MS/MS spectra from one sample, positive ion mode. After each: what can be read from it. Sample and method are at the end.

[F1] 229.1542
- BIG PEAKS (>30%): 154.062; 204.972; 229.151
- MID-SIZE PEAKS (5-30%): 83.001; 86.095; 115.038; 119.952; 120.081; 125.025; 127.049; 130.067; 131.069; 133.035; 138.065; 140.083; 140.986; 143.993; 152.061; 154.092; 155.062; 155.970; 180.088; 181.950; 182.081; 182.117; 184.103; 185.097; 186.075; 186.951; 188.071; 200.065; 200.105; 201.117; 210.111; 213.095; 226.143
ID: Small ions: 127.049 C5H7N2O2+, 115.038 C5H7O3+. Observed at 1.5 min.

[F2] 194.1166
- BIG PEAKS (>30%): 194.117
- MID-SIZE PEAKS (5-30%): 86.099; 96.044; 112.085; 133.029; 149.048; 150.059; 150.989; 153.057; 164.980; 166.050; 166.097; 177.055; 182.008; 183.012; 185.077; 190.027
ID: Ion formula probably C11H16NO2+. A better scan would help confirm this. Observed at 1.5 min.

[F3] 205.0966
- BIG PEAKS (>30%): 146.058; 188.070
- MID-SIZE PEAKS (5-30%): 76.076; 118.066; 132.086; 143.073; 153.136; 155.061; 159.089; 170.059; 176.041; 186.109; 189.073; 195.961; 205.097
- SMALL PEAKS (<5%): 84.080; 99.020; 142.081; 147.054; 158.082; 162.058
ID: [M+H]+ of C11H12N2O2, probably Tryptophan, NC(Cc1c[nH]c2ccccc12)C(=O)O. Class: Indoles and derivatives. A better scan would help confirm this. Observed at 1.6 min.
Peak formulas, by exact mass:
205.097 = C11H13N2O2+ (precursor)
188.070 = C11H10NO2+ loss of NH3
170.059 = C11H8NO+ loss of H2O + NH3
147.054 = C8H7N2O+ loss of C3H6O
146.058 = C9H8NO+ loss of C2H5NO
84.080 = C5H10N+
Ranked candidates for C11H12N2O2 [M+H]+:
Tryptophan, NC(Cc1c[nH]c2ccccc12)C(=O)O: 0.72
something else: 0.28

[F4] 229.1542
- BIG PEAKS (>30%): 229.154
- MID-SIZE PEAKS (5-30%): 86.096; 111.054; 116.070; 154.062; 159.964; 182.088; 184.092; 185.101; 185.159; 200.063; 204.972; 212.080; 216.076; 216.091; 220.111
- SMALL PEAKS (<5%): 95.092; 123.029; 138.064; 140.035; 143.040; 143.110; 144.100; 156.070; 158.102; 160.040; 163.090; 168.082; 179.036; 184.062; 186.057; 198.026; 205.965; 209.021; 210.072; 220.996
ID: Composition C11H21N2O3+; not identified further. A better scan would help confirm this. Observed at 1.6 min.

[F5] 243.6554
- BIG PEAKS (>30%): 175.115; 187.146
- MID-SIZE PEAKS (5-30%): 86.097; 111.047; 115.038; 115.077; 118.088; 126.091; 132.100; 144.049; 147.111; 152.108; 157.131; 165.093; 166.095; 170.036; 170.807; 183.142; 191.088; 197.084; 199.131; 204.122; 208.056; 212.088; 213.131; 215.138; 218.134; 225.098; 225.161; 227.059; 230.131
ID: No confident match or formula. Observed at 1.6 min.

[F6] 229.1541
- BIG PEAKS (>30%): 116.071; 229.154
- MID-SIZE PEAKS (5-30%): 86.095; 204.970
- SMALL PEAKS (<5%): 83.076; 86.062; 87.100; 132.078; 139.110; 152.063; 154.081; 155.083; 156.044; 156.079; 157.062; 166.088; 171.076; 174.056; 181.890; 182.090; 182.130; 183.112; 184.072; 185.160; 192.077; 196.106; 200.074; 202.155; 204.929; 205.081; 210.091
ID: Likely formula C11H20N2O3 ([M+H]+, ion C11H21N2O3+). Observed at 1.7 min.

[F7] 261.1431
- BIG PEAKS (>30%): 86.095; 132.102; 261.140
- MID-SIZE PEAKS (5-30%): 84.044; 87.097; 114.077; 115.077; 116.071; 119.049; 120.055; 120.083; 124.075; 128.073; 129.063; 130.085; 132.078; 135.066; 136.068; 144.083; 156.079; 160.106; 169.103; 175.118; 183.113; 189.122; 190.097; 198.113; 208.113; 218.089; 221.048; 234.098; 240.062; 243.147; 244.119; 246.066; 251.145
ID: Neutral losses: C5H7NO3 to 132.102. Small ions: 132.102 C6H14NO2+, 124.075 C7H10NO+, 120.055 C6H6N3+, 116.071 C5H10NO2+, 84.044 C4H6NO+. Possible markers: 84.044 (glutamate or glutamine fragment). Observed at 1.7 min.

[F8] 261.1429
- BIG PEAKS (>30%): 132.101; 261.141
- MID-SIZE PEAKS (5-30%): 84.045; 86.096; 104.055; 133.103; 134.110; 136.079; 147.113; 152.054; 153.072; 159.088; 170.113; 198.114; 209.119; 211.099; 222.080; 223.149; 239.076; 243.131; 244.109; 245.121
- SMALL PEAKS (<5%): 75.091; 84.031; 120.081; 143.118; 184.873; 189.124; 219.132; 232.113; 233.022; 238.021; 244.145
ID: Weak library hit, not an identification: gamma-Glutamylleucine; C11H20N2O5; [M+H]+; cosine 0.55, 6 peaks. Formula candidates: C11H21N2O5+, score 0.32. Neutral losses: H2O to 243.131, C5H7NO3 to 132.101. Small ions: 120.081 C8H10N+, 86.096 C5H12N+, 84.045 C4H6NO+, 75.091 C3H11N2+. Possible markers: 84.045 (glutamate or glutamine fragment). Observed at 1.7 min.

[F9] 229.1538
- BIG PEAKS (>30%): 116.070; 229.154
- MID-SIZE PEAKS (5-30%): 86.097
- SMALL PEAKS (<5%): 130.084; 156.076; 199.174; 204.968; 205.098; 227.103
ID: Likely formula C11H20N2O3 ([M+H]+, ion C11H21N2O3+). Class: Carboxylic acids and derivatives. A better scan would help confirm this. Observed at 1.7 min.
Peak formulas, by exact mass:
229.154 = C11H21N2O3+ (precursor)
116.070 = C5H10NO2+
86.097 = C5H12N+
Ranked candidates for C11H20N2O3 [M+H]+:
H-Ile-Pro-OH, CCC(C)C(N)C(=O)N1CCCC1C(=O)O: 0.17
Leucylproline, CC(C)CC(N)C(=O)N1CCCC1C(=O)O: 0.13
something else: 0.70

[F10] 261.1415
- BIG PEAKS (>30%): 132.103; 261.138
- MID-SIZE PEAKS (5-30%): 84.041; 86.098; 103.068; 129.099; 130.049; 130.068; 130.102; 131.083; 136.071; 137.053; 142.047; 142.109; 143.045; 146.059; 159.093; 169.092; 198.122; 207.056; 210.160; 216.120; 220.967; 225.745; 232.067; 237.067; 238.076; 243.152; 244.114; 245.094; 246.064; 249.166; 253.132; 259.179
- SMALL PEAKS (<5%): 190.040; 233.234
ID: Neutral losses: NH3 to 244.114, CH3NO to 216.120, C5H8O4 to 129.099. Small ions: 130.049 C5H8NO3+. Observed at 1.7 min.

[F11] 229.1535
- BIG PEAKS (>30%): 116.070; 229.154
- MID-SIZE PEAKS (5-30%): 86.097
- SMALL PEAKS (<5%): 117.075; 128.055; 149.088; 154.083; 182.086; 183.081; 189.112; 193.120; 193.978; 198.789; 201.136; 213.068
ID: Likely formula C11H20N2O3 ([M+H]+, ion C11H21N2O3+). Class: Carboxylic acids and derivatives. Observed at 1.7 min.
Peak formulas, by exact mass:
229.154 = C11H21N2O3+ (precursor)
116.070 = C5H10NO2+
Ranked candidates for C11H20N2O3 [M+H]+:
H-Ile-Pro-OH, CCC(C)C(N)C(=O)N1CCCC1C(=O)O: 0.14
Leucylproline, CC(C)CC(N)C(=O)N1CCCC1C(=O)O: 0.04
something else: 0.82

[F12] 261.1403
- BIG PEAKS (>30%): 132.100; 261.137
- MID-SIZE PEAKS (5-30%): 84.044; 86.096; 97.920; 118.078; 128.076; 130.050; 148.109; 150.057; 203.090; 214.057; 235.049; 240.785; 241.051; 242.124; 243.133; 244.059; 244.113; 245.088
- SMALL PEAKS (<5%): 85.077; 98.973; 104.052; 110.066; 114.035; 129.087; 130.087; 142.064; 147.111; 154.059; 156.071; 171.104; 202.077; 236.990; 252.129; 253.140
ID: Neutral losses: NH3 to 244.113. Small ions: 86.096 C5H12N+. Possible markers: 86.096 (leucine or isoleucine immonium). Observed at 1.7 min.

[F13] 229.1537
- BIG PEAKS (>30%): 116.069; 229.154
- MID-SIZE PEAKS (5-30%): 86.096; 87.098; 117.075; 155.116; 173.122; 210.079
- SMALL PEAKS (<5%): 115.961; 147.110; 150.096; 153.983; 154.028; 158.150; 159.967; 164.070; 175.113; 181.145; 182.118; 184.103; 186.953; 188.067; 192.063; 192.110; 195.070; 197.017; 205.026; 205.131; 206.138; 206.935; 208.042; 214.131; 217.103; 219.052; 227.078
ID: Likely formula C11H20N2O3 ([M+H]+, ion C11H21N2O3+). Observed at 1.7 min.

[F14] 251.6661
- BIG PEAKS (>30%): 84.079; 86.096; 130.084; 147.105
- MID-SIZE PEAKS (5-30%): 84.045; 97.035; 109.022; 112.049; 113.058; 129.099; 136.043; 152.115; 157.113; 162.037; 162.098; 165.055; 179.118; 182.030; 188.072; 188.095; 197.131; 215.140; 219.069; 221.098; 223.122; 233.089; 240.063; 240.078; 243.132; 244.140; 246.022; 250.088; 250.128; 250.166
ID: Unknown. Observed at 1.7 min.

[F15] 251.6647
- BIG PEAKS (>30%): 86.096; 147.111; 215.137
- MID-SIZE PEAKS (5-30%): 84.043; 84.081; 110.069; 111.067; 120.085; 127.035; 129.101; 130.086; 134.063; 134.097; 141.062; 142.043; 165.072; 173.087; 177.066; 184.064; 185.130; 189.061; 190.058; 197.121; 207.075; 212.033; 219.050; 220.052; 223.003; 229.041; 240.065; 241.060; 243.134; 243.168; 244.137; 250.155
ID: Not annotated. Observed at 1.8 min.

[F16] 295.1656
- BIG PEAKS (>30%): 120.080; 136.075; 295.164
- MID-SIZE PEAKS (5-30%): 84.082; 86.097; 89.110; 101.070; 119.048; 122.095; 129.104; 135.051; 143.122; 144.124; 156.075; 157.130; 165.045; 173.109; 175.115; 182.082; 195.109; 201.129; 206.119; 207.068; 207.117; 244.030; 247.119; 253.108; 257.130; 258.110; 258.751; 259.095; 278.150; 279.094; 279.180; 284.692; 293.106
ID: Composition C15H23N2O4+; not identified further. A better scan would help confirm this. Observed at 1.8 min.

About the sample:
Organism: Mus musculus
Acquired on: maXis
This injection: treatment: control with PIC; material: feces
Dataset: CalTech murine model autism study
Repository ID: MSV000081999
